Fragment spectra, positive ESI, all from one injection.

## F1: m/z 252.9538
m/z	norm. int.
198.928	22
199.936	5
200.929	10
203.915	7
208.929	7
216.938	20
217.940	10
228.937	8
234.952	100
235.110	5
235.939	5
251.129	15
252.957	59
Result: Reads as inorganic or metal-containing ion. (p = 0.80). Retention 1.5 min.

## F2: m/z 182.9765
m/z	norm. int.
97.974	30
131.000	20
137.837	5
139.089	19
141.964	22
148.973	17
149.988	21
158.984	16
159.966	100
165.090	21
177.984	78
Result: Reads as inorganic or metal-containing ion. A better scan would help confirm this. (p = 0.73). Retention 1.3 min.

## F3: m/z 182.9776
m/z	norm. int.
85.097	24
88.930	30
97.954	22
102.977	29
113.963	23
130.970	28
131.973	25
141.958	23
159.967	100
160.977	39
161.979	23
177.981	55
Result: Reads as inorganic or metal-containing ion. A better scan would help confirm this. (p = 0.74). Retention 1.1 min.

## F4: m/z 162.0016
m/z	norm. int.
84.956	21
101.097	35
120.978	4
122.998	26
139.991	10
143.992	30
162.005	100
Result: Reads as inorganic or metal-containing ion. A better scan would help confirm this. (p = 0.78). Retention 1.2 min.

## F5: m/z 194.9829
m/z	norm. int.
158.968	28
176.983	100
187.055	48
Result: Reads as inorganic or metal-containing ion. A better scan would help confirm this. (p = 0.77). Retention 1.0 min.

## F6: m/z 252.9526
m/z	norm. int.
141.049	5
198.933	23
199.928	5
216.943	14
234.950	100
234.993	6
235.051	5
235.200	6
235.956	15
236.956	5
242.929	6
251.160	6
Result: Reads as inorganic or metal-containing ion. (p = 0.80). Retention 1.5 min.

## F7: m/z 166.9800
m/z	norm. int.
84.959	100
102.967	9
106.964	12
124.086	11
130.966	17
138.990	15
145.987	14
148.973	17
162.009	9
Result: Reads as inorganic or metal-containing ion. (p = 0.80). Retention 1.3 min.

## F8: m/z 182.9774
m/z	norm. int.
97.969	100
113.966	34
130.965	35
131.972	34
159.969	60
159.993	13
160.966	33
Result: Reads as inorganic or metal-containing ion. A better scan would help confirm this. (p = 0.72). Retention 1.3 min.

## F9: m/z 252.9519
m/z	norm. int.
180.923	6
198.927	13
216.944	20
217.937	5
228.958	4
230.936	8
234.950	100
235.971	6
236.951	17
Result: Reads as inorganic or metal-containing ion. (p = 0.80). Retention 1.4 min.

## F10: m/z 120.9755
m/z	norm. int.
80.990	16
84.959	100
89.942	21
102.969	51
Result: Reads as inorganic or metal-containing ion. A better scan would help confirm this. (p = 0.77). Retention 0.8 min.

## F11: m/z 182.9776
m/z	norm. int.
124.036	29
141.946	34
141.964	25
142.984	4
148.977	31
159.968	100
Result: Reads as inorganic or metal-containing ion. A better scan would help confirm this. (p = 0.71). Retention 1.2 min.

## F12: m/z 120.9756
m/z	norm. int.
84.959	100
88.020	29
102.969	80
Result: Reads as inorganic or metal-containing ion. A better scan would help confirm this. (p = 0.78). Retention 1.5 min.

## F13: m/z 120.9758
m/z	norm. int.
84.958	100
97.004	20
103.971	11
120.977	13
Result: Reads as inorganic or metal-containing ion. A better scan would help confirm this. (p = 0.72). Retention 0.8 min.

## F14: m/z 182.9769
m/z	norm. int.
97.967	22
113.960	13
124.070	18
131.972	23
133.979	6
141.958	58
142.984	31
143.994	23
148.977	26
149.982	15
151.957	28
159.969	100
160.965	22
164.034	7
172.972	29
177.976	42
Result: Reads as inorganic or metal-containing ion. A better scan would help confirm this. (p = 0.77). Retention 1.0 min.

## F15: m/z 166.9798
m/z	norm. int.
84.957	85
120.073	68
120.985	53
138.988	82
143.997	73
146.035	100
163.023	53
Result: Reads as inorganic or metal-containing ion. A better scan would help confirm this. (p = 0.73). Retention 1.0 min.

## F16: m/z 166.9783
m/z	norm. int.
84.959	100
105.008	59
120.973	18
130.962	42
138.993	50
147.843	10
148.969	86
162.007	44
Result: Reads as inorganic or metal-containing ion. (p = 0.80). Retention 1.1 min.

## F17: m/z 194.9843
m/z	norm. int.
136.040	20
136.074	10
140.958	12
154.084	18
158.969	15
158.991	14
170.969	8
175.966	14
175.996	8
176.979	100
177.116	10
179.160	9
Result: Reads as inorganic or metal-containing ion. A better scan would help confirm this. (p = 0.74). Retention 1.4 min.

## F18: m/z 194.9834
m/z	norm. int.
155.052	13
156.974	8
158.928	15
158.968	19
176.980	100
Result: Reads as inorganic or metal-containing ion. A better scan would help confirm this. (p = 0.78). Retention 1.1 min.

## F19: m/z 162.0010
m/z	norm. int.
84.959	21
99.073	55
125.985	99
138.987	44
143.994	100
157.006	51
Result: Reads as inorganic or metal-containing ion. (p = 0.80). Retention 1.2 min.

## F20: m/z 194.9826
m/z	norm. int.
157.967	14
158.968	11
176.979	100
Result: Reads as inorganic or metal-containing ion. A better scan would help confirm this. (p = 0.78). Retention 1.5 min.

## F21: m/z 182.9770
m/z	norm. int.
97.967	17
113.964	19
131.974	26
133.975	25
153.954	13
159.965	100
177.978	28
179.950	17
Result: Reads as inorganic or metal-containing ion. (p = 0.80). Retention 1.0 min.

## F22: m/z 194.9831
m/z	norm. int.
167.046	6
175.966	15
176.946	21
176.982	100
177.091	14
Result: Reads as inorganic or metal-containing ion. A better scan would help confirm this. (p = 0.78). Retention 1.0 min.

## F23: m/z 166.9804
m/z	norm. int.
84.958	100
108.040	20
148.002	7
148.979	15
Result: Reads as inorganic or metal-containing ion. A better scan would help confirm this. (p = 0.78). Retention 1.2 min.

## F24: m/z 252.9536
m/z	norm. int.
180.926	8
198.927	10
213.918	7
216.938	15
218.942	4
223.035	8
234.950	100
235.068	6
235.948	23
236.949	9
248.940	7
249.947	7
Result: Reads as inorganic or metal-containing ion. (p = 0.80). Retention 0.9 min.

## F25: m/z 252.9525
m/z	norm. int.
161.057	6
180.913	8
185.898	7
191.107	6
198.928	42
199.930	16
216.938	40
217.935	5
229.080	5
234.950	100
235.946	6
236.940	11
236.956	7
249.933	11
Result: Reads as inorganic or metal-containing ion. (p = 0.80). Retention 0.8 min.

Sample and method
Organism or sample type: Homo sapiens
MS platform: maXis
Material: facial skin swab
Clinical group: healthy
Extract: ethanol-water 1:1
Method: C18 reverse phase, ESI positive, maXis
Data set: Shiseido skin samples
